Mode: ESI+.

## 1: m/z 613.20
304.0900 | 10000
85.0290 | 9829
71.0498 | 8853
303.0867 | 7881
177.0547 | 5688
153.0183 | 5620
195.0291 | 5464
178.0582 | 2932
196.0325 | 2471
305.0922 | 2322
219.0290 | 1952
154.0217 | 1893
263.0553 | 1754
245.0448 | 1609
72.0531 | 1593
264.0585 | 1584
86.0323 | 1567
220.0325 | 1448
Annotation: By mass alone: 85.0290 C4H5O2+, 71.0498 C4H7O+. Retention 2.3 min.

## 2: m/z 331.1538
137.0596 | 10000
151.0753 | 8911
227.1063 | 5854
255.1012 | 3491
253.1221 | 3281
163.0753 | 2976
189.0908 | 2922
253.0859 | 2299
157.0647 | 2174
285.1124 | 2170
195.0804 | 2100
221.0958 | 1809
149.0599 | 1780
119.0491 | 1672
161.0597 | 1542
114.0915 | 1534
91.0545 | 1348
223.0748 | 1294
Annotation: By mass alone: 114.0915 C6H12NO+, 91.0545 C7H7+. Retention 2.4 min.

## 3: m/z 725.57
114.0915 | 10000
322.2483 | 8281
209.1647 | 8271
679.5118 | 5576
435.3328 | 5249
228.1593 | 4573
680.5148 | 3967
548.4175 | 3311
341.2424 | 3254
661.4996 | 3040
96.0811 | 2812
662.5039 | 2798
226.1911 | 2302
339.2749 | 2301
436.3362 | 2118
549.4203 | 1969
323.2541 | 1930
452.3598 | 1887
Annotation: By mass alone: 114.0915 C6H12NO+, 96.0811 C6H10N+. Retention 2.3 min.

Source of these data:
Organism: Euphorbiaceae
MS platform: Q-Exactive Plus
Preparation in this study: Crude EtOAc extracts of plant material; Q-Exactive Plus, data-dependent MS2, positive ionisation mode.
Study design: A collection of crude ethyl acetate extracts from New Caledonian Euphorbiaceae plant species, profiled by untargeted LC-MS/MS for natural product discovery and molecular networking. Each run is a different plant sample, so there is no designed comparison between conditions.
Extract: ethyl acetate
Method: Q-Exactive Plus, ddMS2, positive mode
Material: plant crude extract
Setting: New Caledonia
Project: New Caledonian Euphorbiaceae part1
Tags: euphorbiaceae, new-caledonia
Accession: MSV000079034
